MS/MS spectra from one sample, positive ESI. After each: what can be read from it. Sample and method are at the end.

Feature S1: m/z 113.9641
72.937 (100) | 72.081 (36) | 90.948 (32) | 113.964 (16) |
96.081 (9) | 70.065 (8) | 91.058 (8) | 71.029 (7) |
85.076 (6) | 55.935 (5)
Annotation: Reads as iron adduct ion (FeC2H4NO+). Confidence 0.97. Observed at 2.1 min.

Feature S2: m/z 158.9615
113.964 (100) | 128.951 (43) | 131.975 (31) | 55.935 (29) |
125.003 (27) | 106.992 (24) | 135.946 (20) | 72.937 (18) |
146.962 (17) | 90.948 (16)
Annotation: Reads as inorganic or metal-containing ion. Confidence 0.80. Observed at 1.7 min.

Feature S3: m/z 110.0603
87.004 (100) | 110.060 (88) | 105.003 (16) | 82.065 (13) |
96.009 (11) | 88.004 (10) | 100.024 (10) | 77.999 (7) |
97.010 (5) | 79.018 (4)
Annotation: Composition C6H8NO+; not identified further. A better scan would help confirm this. Much of the strong signal is not assigned to this ion. Observed at 2.3 min.

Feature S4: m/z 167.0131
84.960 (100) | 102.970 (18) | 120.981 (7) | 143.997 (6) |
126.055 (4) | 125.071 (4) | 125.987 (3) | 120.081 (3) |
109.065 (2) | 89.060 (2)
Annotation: Reads as inorganic or metal-containing ion. Confidence 0.80. Observed at 2.3 min.

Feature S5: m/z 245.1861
86.097 (100) C5H12N+ | 85.029 (50) C4H5O2+ | 245.186 (7) C12H25N2O3+ precursor | 187.097 (6) |
91.889 (4) | 70.029 (3) | 156.081 (3) | 234.796 (3) |
60.081 (3) | 87.100 (3)
Annotation: [M+H]+ of C12H24N2O3; a weak lead is Leucylleucine, CC(C)CC(N)C(=O)NC(CC(C)C)C(=O)O or something close to it. Class: Carboxylic acids and derivatives. Confidence 0.54. Observed at 1.7 min.
Chance of each structure for C12H24N2O3 [M+H]+: Leucylleucine, CC(C)CC(N)C(=O)NC(CC(C)C)C(=O)O: 0.54; H-Leu-Ile-OH, CCC(C)C(NC(=O)C(N)CC(C)C)C(=O)O: 0.05; H-Ile-Leu-OH, CCC(C)C(N)C(=O)NC(CC(C)C)C(=O)O: 0.04; Isoleucylisoleucine, CCC(C)C(N)C(=O)NC(C(=O)O)C(C)CC: 0.03; other: 0.34

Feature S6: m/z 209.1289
153.139 (100) C9H17N2+ (loss of C2O2) | 181.134 (74) C10H17N2O+ (loss of CO) | 124.112 (22) C8H14N+ (loss of C3H3NO2) | 113.071 (20) C5H9N2O+ (loss of C6H8O) |
69.070 (12) C5H9+ | 87.044 (11) C4H7O2+ | 168.077 (11) | 151.039 (10) |
154.142 (8) | 114.055 (8) C5H8NO2+ (loss of C6H9N)
Annotation: Ion formula probably C11H17N2O2+. Confidence 0.83. Observed at 2.3 min.

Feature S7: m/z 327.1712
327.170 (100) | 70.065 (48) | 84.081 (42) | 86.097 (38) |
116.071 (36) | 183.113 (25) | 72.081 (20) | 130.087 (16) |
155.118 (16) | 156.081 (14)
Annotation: Tentative formulas, best first: C19H23N2O3+, score 0.62. Top candidate: [M+H]+ of C19H22N2O3. Assuming C19H23N2O3+: peaks explained: 183.113 C9H15N2O2+, 156.081 C11H10N+, 155.118 C8H15N2O+, 130.087 C6H12NO2+, 116.071 C5H10NO2+, 86.097 C5H12N+, 84.081 C5H10N+, 72.081 C4H10N+, 70.065 C4H8N+. Observed at 2.3 min.

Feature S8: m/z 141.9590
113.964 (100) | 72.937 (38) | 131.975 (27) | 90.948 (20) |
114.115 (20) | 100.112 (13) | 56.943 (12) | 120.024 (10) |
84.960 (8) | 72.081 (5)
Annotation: Reads as inorganic or metal-containing ion. Confidence 0.80. Observed at 1.8 min.

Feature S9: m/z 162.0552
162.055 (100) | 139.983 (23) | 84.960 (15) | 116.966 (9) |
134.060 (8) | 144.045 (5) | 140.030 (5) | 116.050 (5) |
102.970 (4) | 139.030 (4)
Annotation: Reads as magnesium adduct ion (MgC3H12N3OS+). Confidence 0.56. Observed at 1.9 min.

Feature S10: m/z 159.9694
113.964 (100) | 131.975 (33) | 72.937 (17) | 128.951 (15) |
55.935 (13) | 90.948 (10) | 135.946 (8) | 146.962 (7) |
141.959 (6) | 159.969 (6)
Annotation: Reads as inorganic or metal-containing ion. Confidence 0.80. Observed at 1.9 min.

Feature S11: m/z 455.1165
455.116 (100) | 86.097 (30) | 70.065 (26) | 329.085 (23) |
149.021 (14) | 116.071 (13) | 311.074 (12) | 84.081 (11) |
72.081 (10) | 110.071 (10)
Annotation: By mass alone: 116.071 C5H10NO2+, 86.097 C5H12N+, 84.081 C5H10N+, 72.081 C4H10N+, 70.065 C4H8N+. Observed at 2.3 min.

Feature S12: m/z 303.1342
285.123 (100) C16H17N2O3+ (loss of H2O) | 303.134 (85) C16H19N2O4+ precursor | 195.092 (81) C13H11N2+ | 86.097 (49) C5H12N+ |
157.134 (34) | 72.081 (30) C4H10N+ | 84.081 (18) C5H10N+ | 286.127 (17) |
185.129 (11) | 69.070 (11) C5H9+
Annotation: Tentatively Aspergillspin B, OCC(O)C(O)CC(O)c1nccc2c1[nH]c1ccccc12 (C16H18N2O4, [M+H]+). Confidence 0.61. Observed at 2.2 min.
Chance of each structure for C16H18N2O4 [M+H]+: Aspergillspin B, OCC(O)C(O)CC(O)c1nccc2c1[nH]c1ccccc12: 0.61; other: 0.39

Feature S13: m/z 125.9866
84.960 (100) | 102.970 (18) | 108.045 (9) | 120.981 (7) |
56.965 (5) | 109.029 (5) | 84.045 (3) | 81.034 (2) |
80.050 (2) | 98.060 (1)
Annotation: Reads as calcium adduct ion (CaC3H4NO2+). Confidence 0.65. Observed at 1.8 min.

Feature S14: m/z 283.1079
188.071 (100) C11H10NO2+ (loss of C5H5NO) | 146.060 (59) C9H8NO+ | 189.074 (12) | 96.044 (12) C5H6NO+ |
144.081 (11) C10H10N+ | 147.064 (5) | 118.065 (5) C8H8N+ | 283.107 (5) C16H15N2O3+ precursor |
170.060 (2) | 120.081 (2)
Annotation: Composition C16H15N2O3+; not identified further. A better scan would help confirm this. Confidence 0.92. Observed at 2.3 min.
Chance of each structure for C16H15N2O3 [M]+: O=C(O)C(Cc1c[nH]c2ccccc12)[n+]1cccc(O)c1 (in silico): 0.18; other: 0.82

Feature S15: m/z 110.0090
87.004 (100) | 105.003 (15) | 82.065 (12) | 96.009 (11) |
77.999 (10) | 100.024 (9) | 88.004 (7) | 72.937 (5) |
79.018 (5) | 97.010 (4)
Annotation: Reads as magnesium adduct ion (MgC3H4NO2+). Confidence 0.94. Observed at 2.2 min.

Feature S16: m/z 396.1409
120.081 (100) C8H10N+ | 166.087 (52) C9H12NO2+ | 185.056 (48) C7H9N2O4+ | 88.039 (38) C3H6NO2+ |
136.076 (35) C8H10NO+ | 70.029 (29) C3H4NO+ | 251.103 (27) C12H15N2O4+ | 231.062 (27) C8H11N2O6+ |
203.067 (27) C7H11N2O5+ | 84.081 (25) C5H10N+
Annotation: [M+H]+ of C17H21N3O8; a weak lead is Asp-Asp-Phe, NC(CC(=O)O)C(=O)NC(CC(=O)O)C(=O)NC(Cc1ccccc1)C(=O)O or something close to it. Confidence 0.51. Observed at 2.1 min.
Chance of each structure for C17H21N3O8 [M+H]+: NC(CC(=O)NC(CC(=O)O)C(=O)NC(Cc1ccccc1)C(=O)O)C(=O)O: 0.20; Asp-Asp-Phe, NC(CC(=O)O)C(=O)NC(CC(=O)O)C(=O)NC(Cc1ccccc1)C(=O)O: 0.16; other: 0.64

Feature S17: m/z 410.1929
136.076 (100) C8H10NO+ | 86.097 (41) C5H12N+ | 247.129 (33) C10H19N2O5+ | 201.124 (30) C9H17N2O3+ |
70.065 (16) C4H8N+ | 279.098 (13) C13H15N2O5+ | 132.102 (12) C6H14NO2+ | 84.081 (10) C5H10N+ |
72.081 (9) C4H10N+ | 116.071 (9) C5H10NO2+
Annotation: [M+H]+ of C19H27N3O7; a weak lead is Tyr-Asp-Leu, CC(C)CC(NC(=O)C(CC(=O)O)NC(=O)C(N)Cc1ccc(O)cc1)C(=O)O or something close to it. Confidence 0.52. Observed at 2.2 min.
Chance of each structure for C19H27N3O7 [M+H]+: Tyr-Asp-Leu, CC(C)CC(NC(=O)C(CC(=O)O)NC(=O)C(N)Cc1ccc(O)cc1)C(=O)O: 0.06; Tyr-Asp-Ile, CCC(C)C(NC(=O)C(CC(=O)O)NC(=O)C(N)Cc1ccc(O)cc1)C(=O)O: 0.04; other: 0.90

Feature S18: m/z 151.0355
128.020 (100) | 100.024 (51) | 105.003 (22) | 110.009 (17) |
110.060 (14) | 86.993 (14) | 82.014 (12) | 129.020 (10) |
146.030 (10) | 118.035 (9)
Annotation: Reads as magnesium adduct ion (MgC5H7N2O2+). Confidence 0.79. Observed at 1.8 min.

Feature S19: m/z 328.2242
70.065 (100) C4H8N+ | 86.097 (36) C5H12N+ | 116.071 (28) C5H10NO2+ | 229.155 (25) C11H21N2O3+ (loss of C5H9NO) |
215.139 (24) C10H19N2O3+ | 72.081 (23) C4H10N+ | 183.150 (21) C10H19N2O+ | 185.165 (17) C10H21N2O+ |
120.081 (16) C8H10N+ | 84.081 (16) C5H10N+
Annotation: Ion C16H30N3O4+, likely [M+H]+ of C16H29N3O4; structure open. Class: Carboxylic acids and derivatives. Confidence 0.96. Observed at 2.2 min.
Chance of each structure for C16H29N3O4 [M+H]+: Ile-Val-Pro, CCC(C)C(N)C(=O)NC(C(=O)N1CCCC1C(=O)O)C(C)C: 0.09; Ile-Pro-Val, CCC(C)C(N)C(=O)N1CCCC1C(=O)NC(C(=O)O)C(C)C: 0.07; Val-Ile-Pro, CCC(C)C(NC(=O)C(N)C(C)C)C(=O)N1CCCC1C(=O)O: 0.03; other: 0.81

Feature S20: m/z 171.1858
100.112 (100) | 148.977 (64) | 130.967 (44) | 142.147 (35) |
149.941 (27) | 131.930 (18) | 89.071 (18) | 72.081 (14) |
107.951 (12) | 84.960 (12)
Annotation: Composition C10H23N2+; not identified further. A better scan would help confirm this. Much of the strong signal is not assigned to this ion. Observed at 1.7 min.

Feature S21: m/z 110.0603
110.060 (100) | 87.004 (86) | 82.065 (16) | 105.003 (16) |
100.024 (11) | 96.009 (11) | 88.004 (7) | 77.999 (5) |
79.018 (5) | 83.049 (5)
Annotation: Composition C6H8NO+; not identified further. A better scan would help confirm this. Much of the strong signal is not assigned to this ion. Observed at 1.9 min.

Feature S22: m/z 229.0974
229.097 (100) C13H13N2O2+ precursor | 183.092 (81) C12H11N2+ (loss of CH2O2) | 158.097 (27) C11H12N+ (loss of C2HNO2) | 188.071 (9) C11H10NO2+ (loss of C2H3N) |
214.087 (8) | 168.081 (7) C12H10N+ (loss of CH3NO2) | 146.060 (6) C9H8NO+ (loss of C4H5NO) | 86.096 (5) |
184.096 (5) | 130.065 (4) C9H8N+ (loss of C4H5NO2)
Annotation: Tentatively CC1=NC(C(=O)O)Cc2c1[nH]c1ccccc21 (C13H12N2O2, [M+H]+). Confidence 0.56. Observed at 2.3 min.
Chance of each structure for C13H12N2O2 [M+H]+: CC1=NC(C(=O)O)Cc2c1[nH]c1ccccc21: 0.56; other: 0.44

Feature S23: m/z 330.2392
86.097 (100) C5H12N+ | 185.165 (64) C10H21N2O+ | 72.081 (49) C4H10N+ | 213.160 (24) C11H21N2O2+ |
254.117 (12) | 70.065 (10) C4H8N+ | 120.081 (7) C8H10N+ | 186.169 (7) |
136.076 (6) C8H10NO+ | 217.154 (6) C10H21N2O3+
Annotation: Ion C16H32N3O4+, likely [M+H]+ of C16H31N3O4; structure open. Confidence 0.98. Observed at 2.4 min.
Chance of each structure for C16H31N3O4 [M+H]+: Leu-Val-Val, CC(C)CC(N)C(=O)NC(C(=O)NC(C(=O)O)C(C)C)C(C)C: 0.11; Ile-Val-Val, CCC(C)C(N)C(=O)NC(C(=O)NC(C(=O)O)C(C)C)C(C)C: 0.05; Val-Ile-Val, CCC(C)C(NC(=O)C(N)C(C)C)C(=O)NC(C(=O)O)C(C)C: 0.05; Val-Leu-Val, CC(C)CC(NC(=O)C(N)C(C)C)C(=O)NC(C(=O)O)C(C)C: 0.03; other: 0.76

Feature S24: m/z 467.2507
467.250 (100) C22H35N4O7+ precursor | 70.065 (30) C4H8N+ | 86.097 (26) C5H12N+ | 362.207 (22) C19H28N3O4+ |
201.124 (18) C9H17N2O3+ | 84.081 (16) C5H10N+ | 136.076 (14) C8H10NO+ | 318.218 (12) C18H28N3O2+ |
155.118 (12) C8H15N2O+ | 72.081 (11) C4H10N+
Annotation: Ion formula probably C22H35N4O7+. A better scan would help confirm this. Confidence 0.72. Observed at 2.2 min.

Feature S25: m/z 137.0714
137.071 (100) C7H9N2O+ precursor | 95.061 (43) C5H7N2+ (loss of C2H2O) | 96.044 (22) C5H6NO+ (loss of C2H3N) | 128.951 (19) |
110.060 (13) C6H8NO+ (loss of HCN) | 120.045 (13) C7H6NO+ (loss of NH3) | 81.070 (12) C6H9+ (loss of CN2O) | 55.935 (9) |
91.054 (8) | 82.065 (7) C5H8N+ (loss of C2HNO)
Annotation: Composition C7H9N2O+; not identified further. A better scan would help confirm this. Confidence 0.98. Observed at 1.7 min.

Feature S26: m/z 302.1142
130.066 (100) C9H8N+ | 188.071 (16) C11H10NO2+ | 86.097 (13) | 72.081 (13) C4H10N+ |
159.092 (13) C10H11N2+ | 131.069 (13) | 284.103 (11) C15H14N3O3+ (loss of H2O) | 144.102 (11) |
84.081 (10) C5H10N+ | 256.108 (10) C14H14N3O2+ (loss of CH2O2)
Annotation: Ion formula probably C15H16N3O4+. A better scan would help confirm this. Confidence 0.78. Observed at 2.3 min.

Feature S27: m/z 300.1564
211.108 (100) C10H15N2O3+ (loss of C3H7NO2) | 86.097 (58) C5H12N+ | 116.071 (36) C5H10NO2+ | 169.097 (31) C8H13N2O2+ |
143.118 (28) C7H15N2O+ | 89.060 (28) C4H9O2+ | 141.103 (25) C7H13N2O+ | 72.081 (23) C4H10N+ |
157.134 (18) C8H17N2O+ | 133.086 (15) C6H13O3+
Annotation: Ion C13H22N3O5+, likely [M+H]+ of C13H21N3O5; structure open. Class: Carboxylic acids and derivatives. Confidence 0.80. Observed at 2.1 min.

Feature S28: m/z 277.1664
147.044 (100) C9H7O2+ | 277.166 (90) C14H21N4O2+ precursor | 114.103 (36) C5H12N3+ | 177.055 (29) |
260.140 (22) C14H18N3O2+ (loss of NH3) | 115.087 (19) C5H11N2O+ | 217.134 (13) C13H17N2O+ (loss of CH4N2O) | 148.112 (13) C10H14N+ |
86.096 (12) C5H12N+ | 91.890 (12)
Annotation: Likely Coumaroyl agmatine, NC(N)=NCCCCNC(=O)C=Cc1ccc(O)cc1 or a close isomer (C14H20N4O2, [M+H]+). Class: Cinnamic acids and derivatives. Confidence 0.81. Observed at 2.2 min.
Chance of each structure for C14H20N4O2 [M+H]+: Coumaroyl agmatine, NC(N)=NCCCCNC(=O)C=Cc1ccc(O)cc1: 0.48; other: 0.52

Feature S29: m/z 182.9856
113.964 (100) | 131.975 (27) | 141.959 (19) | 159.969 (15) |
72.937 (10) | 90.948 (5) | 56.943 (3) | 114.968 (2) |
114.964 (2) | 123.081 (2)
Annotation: Reads as inorganic or metal-containing ion. Confidence 0.80. Observed at 1.7 min.

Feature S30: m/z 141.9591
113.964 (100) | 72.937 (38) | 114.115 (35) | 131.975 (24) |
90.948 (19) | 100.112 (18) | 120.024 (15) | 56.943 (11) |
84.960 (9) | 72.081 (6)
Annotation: Reads as inorganic or metal-containing ion. Confidence 0.80. Observed at 2.1 min.

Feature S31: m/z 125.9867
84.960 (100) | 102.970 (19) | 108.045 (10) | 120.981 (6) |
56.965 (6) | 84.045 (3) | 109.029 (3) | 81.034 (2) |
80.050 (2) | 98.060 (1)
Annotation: Reads as calcium adduct ion (CaC3H4NO2+). Confidence 0.65. Observed at 2.4 min.

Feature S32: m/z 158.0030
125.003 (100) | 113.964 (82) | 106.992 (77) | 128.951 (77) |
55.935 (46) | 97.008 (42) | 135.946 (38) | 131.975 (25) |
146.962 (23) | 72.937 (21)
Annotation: Reads as iron adduct ion (FeC5H10O2+). A better scan would help confirm this. Confidence 0.95. Observed at 1.8 min.

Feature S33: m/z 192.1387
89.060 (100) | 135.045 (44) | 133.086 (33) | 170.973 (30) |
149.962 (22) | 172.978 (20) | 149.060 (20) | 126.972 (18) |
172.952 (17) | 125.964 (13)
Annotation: Unassigned. Observed at 1.8 min.

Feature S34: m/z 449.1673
245.092 (100) C13H13N2O3+ | 148.061 (57) C5H10NO4+ | 86.097 (42) C5H12N+ | 70.065 (32) C4H8N+ |
84.045 (27) C4H6NO+ | 205.082 (26) C7H13N2O5+ | 102.055 (26) C4H8NO2+ | 203.082 (25) C11H11N2O2+ |
120.081 (21) C8H10N+ | 246.096 (17)
Annotation: Ion formula probably C20H25N4O8+. Confidence 0.65. Observed at 2.2 min.

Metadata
Sample origin: Mus musculus
MS platform: Q Exactive
Sample metadata: material: feces; treatment: mono-colonized with Clostridium sordelli
Data set: Mono-Colonized GF Reporter Mice
Tags: Germ-free, Mouse
MassIVE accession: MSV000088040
